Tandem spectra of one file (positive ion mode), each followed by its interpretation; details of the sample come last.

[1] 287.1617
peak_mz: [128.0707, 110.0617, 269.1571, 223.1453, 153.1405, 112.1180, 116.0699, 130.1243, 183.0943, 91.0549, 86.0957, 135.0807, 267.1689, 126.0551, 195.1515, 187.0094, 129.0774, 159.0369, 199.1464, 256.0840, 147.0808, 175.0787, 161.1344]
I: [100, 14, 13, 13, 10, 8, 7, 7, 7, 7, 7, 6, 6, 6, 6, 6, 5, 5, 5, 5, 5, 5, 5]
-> Ion formula probably C13H23N2O5+. This scan alone may not settle the call. RT 187 s.
Peak formulas, by exact mass: 86.0957: C5H12N+ | 91.0549: C7H7+ | 116.0699: C5H10NO2+ | 126.0551: C6H8NO2+ | 128.0707: C6H10NO2+ | 135.0807: C9H11O+ | 147.0808: C10H11O+ | 223.1453: C12H19N2O2+ loss of CH2O2 + H2O

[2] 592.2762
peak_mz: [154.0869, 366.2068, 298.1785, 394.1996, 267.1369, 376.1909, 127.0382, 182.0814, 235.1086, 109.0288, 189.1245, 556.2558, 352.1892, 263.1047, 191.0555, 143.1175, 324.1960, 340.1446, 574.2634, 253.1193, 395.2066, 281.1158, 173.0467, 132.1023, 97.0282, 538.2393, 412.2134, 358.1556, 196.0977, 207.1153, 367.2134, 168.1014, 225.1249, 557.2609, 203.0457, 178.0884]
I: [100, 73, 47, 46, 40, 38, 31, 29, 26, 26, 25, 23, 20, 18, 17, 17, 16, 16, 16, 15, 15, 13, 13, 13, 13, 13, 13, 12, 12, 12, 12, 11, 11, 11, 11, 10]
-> Mass differences fit H2O to 574.2634, 2 H2O to 556.2558, 3 H2O to 538.2393, C6H12O6 to 412.2134. RT 208 s.

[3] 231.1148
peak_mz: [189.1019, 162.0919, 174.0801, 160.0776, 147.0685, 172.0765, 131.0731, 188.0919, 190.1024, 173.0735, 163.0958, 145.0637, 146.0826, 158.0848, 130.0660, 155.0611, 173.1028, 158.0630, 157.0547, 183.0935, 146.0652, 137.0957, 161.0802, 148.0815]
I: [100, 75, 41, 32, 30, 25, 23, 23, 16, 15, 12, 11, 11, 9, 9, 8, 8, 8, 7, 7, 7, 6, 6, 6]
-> Candidate ion formulas, none certain: C13H15N2O2+ (68% of fragment height). RT 196 s.

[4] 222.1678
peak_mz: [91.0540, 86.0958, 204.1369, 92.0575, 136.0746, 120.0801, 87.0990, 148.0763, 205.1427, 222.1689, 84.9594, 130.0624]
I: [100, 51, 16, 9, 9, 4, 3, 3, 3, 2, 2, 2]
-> Likely formula C13H20N2O ([M+H]+, ion C13H21N2O+). What was isolated is the M+1 isotope of that ion. RT 104 s.

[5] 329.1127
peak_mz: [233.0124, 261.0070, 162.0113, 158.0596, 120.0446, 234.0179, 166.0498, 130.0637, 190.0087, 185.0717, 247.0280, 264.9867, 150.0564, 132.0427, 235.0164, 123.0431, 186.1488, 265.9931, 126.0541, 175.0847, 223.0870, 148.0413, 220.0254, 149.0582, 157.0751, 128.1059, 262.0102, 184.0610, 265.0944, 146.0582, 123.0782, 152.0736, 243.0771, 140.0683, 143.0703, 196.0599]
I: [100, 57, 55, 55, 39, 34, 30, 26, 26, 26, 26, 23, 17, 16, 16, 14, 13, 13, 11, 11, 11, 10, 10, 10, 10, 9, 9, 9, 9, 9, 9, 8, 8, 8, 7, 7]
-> Unassigned. RT 97 s.

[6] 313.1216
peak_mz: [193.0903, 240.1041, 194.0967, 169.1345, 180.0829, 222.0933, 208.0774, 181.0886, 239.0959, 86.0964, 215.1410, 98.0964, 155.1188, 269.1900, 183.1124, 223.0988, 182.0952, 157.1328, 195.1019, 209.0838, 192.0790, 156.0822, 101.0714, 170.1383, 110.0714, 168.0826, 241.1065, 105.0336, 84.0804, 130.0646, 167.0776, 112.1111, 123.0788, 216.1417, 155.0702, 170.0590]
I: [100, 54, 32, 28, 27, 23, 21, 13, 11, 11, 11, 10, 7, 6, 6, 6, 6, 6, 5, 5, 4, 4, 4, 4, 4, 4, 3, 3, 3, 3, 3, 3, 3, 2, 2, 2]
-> By mass alone: 98.0964 C6H12N+, 86.0964 C5H12N+. Candidate ion formulas, none certain: C14H21N2O4S+ (93% of fragment height). RT 211 s.

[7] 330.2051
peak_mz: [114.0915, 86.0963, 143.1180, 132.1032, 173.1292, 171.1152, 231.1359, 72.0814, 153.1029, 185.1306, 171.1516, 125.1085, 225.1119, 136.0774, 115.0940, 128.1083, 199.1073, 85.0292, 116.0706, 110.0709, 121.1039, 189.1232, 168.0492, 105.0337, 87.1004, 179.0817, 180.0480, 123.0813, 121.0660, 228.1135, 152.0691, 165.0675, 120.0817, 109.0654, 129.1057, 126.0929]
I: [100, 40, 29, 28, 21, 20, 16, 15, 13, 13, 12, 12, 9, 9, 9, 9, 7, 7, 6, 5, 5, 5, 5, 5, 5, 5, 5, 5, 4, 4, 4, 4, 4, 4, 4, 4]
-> By mass alone: 132.1032 C6H14NO2+, 128.1083 C7H14NO+, 125.1085 C7H13N2+, 116.0706 C5H10NO2+, 86.0963 C5H12N+, 85.0292 C4H5O2+, 72.0814 C4H10N+. Commonly read as 86.0963 (leucine or isoleucine immonium), though other structures fit. RT 208 s.

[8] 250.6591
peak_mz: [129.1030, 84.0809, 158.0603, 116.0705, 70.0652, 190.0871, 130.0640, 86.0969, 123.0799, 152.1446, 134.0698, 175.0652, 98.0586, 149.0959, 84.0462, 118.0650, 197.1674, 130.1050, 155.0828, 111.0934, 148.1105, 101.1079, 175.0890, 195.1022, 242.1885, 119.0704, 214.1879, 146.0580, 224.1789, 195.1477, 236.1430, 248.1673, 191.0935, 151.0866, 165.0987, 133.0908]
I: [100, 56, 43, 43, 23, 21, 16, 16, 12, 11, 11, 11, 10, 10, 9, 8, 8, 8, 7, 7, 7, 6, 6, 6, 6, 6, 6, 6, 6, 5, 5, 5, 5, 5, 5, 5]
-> No annotation. RT 196 s.

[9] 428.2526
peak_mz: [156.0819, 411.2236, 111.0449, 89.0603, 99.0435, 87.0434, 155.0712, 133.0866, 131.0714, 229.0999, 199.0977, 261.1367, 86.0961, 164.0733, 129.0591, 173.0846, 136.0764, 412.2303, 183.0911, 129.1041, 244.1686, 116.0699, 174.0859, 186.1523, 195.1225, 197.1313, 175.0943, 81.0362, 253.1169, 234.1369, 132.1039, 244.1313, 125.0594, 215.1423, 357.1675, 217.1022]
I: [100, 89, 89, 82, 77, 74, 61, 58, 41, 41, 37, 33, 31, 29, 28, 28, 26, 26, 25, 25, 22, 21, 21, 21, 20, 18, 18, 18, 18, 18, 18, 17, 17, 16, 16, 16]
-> Mass differences fit NH3 to 411.2236. By mass alone: 116.0699 C5H10NO2+, 89.0603 C4H9O2+, 87.0434 C4H7O2+, 86.0961 C5H12N+. Commonly read as 89.0603 (polyethylene glycol unit), 86.0961 (leucine or isoleucine immonium), though other structures fit. RT 203 s.

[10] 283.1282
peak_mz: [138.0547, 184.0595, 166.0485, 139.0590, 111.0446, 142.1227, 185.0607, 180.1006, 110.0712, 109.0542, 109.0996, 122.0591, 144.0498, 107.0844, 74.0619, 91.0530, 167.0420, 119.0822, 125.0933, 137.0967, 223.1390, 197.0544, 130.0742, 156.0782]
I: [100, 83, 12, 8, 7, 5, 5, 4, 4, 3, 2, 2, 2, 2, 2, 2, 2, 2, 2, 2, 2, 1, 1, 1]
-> Candidate ion formulas, none certain: C13H19N2O5+ (86% of fragment height). RT 88 s.

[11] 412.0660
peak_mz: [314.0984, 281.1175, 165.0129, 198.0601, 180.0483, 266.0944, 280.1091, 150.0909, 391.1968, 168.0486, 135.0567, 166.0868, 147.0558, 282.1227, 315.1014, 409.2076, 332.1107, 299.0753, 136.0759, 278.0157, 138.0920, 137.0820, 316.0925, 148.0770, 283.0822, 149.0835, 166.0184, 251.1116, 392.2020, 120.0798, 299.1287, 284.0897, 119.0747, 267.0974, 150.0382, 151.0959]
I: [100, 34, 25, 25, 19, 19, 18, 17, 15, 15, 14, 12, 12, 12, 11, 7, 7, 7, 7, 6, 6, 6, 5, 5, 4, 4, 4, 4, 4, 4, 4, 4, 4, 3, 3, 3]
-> Likely formula C16H17N3O6S2 ([M+H]+, ion C16H18N3O6S2+). RT 196 s.

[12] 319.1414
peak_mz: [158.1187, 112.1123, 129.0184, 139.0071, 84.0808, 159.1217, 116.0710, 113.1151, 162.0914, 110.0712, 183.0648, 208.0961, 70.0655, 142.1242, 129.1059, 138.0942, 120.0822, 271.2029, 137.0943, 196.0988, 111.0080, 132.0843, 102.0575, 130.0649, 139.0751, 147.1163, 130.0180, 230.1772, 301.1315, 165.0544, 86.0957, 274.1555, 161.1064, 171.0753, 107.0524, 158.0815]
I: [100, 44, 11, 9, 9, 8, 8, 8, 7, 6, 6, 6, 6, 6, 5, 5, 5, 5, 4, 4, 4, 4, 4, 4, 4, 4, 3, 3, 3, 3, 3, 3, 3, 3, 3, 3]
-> Ion formula probably C15H19N4O4+. This spectrum alone may not be enough to confirm it. RT 201 s.

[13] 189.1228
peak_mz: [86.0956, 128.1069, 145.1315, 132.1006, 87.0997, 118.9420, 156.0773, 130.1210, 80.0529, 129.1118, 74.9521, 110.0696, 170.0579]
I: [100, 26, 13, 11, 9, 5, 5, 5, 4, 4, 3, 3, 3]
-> [M+H]+ of C8H16N2O3; a weak lead is Gly-Leu, CC(C)CC(NC(=O)CN)C(=O)O or something close to it. RT 48 s.
Possible structures for C8H16N2O3 [M+H]+ (probability): Gly-Leu, CC(C)CC(NC(=O)CN)C(=O)O, p=46% | Gly-Ile, CCC(C)C(NC(=O)CN)C(=O)O, p=3% | not listed, p=51%
Peak formulas, by exact mass: 86.0956: C5H12N+ | 128.1069: C7H14NO+ loss of CH3NO2 | 130.1210: C7H16NO+ loss of CHNO2 | 132.1006: C6H14NO2+ loss of C2H3NO | 145.1315: C7H17N2O+ loss of CO2

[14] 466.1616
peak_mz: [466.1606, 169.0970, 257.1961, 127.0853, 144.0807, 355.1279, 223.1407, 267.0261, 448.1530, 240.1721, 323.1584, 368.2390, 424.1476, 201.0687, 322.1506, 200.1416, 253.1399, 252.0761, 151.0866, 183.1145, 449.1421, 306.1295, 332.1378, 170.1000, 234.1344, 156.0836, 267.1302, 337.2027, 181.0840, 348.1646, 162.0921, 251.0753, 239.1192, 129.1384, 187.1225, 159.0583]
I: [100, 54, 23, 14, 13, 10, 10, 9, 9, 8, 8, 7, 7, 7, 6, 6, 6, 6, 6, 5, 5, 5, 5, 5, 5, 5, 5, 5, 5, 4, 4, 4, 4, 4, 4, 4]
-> Mass differences fit H2O to 448.1530, C2H2O to 424.1476. By mass alone: 129.1384 C7H17N2+. RT 85 s.

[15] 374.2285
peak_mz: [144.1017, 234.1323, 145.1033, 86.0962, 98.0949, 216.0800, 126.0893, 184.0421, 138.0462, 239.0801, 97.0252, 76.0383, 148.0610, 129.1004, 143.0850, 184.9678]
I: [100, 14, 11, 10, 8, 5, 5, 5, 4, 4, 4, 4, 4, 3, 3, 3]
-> Ion formula probably C17H32N3O6+. RT 120 s.
Peak formulas, by exact mass: 86.0962: C5H12N+ | 98.0949: C6H12N+ | 126.0893: C7H12NO+ | 144.1017: C7H14NO2+ | 234.1323: C10H20NO5+

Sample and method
Organism or sample type: Homo sapiens
Instrument: maXis
Study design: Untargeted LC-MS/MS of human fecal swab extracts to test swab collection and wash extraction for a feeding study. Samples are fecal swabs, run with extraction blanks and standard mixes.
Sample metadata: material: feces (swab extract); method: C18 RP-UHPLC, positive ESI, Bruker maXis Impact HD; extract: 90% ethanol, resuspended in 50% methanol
Project: feeding study
